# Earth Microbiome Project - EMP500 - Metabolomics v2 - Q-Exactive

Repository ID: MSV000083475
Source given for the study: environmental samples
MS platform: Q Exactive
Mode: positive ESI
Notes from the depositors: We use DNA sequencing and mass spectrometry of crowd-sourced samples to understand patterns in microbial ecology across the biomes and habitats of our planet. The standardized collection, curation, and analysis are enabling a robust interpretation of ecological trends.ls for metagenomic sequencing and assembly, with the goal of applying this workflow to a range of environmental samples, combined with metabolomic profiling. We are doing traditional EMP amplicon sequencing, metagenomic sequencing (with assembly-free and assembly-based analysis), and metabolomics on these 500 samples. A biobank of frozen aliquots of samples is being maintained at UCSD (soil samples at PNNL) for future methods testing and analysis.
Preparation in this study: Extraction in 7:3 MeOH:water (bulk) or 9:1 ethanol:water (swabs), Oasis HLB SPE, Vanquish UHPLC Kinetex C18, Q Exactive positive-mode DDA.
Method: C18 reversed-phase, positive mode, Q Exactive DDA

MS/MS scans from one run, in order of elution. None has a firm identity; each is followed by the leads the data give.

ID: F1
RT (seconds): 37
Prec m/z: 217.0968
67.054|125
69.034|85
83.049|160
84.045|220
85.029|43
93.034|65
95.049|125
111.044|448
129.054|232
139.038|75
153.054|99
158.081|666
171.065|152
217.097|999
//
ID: Tentative composition C12H13N2O2+. This ion alone may not settle the call.

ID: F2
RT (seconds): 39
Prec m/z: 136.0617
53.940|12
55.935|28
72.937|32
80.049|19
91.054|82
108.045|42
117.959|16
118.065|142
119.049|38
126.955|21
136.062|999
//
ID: Composition C5H6N5+; not identified further.

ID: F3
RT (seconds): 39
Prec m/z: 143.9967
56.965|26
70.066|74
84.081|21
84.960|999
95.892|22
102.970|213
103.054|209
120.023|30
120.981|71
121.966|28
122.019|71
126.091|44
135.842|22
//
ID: Likely inorganic or metal-containing ion.

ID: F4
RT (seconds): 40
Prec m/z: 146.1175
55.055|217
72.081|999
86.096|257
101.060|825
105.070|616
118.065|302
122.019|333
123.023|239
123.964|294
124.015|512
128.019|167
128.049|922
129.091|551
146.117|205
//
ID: Composition C7H16NO2+; not identified further.

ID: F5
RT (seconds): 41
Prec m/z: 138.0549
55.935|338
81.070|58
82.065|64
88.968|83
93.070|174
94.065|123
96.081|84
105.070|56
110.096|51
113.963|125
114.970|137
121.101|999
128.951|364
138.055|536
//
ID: Tentative composition C7H8NO2+.

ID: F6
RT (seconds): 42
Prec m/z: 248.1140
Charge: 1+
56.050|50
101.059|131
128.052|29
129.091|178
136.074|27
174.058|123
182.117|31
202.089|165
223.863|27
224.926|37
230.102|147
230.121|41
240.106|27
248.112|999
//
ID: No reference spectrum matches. No confident formula. Low-mass fragments fit 129.091 C7H13O2+, 101.059 C5H9O2+, 56.050 C3H6N+.

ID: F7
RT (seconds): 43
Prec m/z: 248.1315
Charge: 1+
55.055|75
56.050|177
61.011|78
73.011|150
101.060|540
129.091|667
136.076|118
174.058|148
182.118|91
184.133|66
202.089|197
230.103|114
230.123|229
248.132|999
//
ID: Tentative composition C11H22NO3S+.
Assigned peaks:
  248.132: precursor
  202.089: C9H16NO2S+ (C2H6O lost)
  184.133: C10H18NO2+ (CH4OS lost)
  182.118: C10H16NO2+ (CH6OS lost)
  174.058: C7H12NO2S+ (C4H10O lost)
  136.076: C8H10NO+
  129.091: C7H13O2+
  101.060: C5H9O2+
  73.011: C3H5S+
  61.011: C2H5S+
  56.050: C3H6N+
  55.055: C4H7+

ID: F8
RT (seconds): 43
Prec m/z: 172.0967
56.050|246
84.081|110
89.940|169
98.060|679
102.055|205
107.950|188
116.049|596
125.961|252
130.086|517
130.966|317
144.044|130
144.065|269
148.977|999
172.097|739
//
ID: Ion C8H14NO3+, likely [M+H]+ of C8H13NO3; structure open.

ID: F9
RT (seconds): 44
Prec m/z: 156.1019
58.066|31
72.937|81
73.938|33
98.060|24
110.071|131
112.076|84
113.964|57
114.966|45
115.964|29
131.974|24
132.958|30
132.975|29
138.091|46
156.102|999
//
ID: Tentative composition C8H14NO2+.

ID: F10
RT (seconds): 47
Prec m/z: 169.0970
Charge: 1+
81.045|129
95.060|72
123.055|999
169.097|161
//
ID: [M+H]+ of C8H12N2O2; best candidate, uncertain: ethyl 3-(1H-imidazol-4-yl)propanoate, CCOC(=O)CCc1c[nH]cn1.
Ranked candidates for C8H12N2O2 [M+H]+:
  0.69 ethyl 3-(1H-imidazol-4-yl)propanoate, CCOC(=O)CCc1c[nH]cn1
  0.31 none of these
Assigned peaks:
  169.097: precursor
  123.055: C6H7N2O+ (C2H6O lost)
  95.060: C5H7N2+ (C3H6O2 lost)
  81.045: C4H5N2+ (C4H8O2 lost)

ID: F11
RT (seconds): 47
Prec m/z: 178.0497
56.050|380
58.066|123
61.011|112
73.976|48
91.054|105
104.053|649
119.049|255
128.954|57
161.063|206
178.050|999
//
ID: Tentative composition C9H8NO3+. This scan alone may not settle the call.

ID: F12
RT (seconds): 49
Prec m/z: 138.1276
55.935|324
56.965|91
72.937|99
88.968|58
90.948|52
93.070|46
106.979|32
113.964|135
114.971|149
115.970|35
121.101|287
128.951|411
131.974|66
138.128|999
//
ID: Composition C9H16N+; not identified further. This scan alone may not settle the call.

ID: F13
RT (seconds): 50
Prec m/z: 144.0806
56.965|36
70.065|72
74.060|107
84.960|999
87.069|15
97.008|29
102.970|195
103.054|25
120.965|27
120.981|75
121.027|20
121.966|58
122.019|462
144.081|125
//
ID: Tentative composition C10H10N+. This scan alone may not settle the call. Some main peaks are unassigned, so the spectrum may be mixed.

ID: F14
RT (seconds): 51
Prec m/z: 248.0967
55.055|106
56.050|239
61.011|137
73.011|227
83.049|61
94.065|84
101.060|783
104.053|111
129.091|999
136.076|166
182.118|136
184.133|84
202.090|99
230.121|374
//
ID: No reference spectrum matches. No confident formula. Low-mass fragments fit 129.091 C7H13O2+, 101.060 C5H9O2+, 94.065 C6H8N+, 83.049 C5H7O+.

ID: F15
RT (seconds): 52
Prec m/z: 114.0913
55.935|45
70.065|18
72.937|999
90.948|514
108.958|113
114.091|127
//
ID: Tentative composition C6H12NO+. Some main peaks are unassigned, so the spectrum may be mixed.
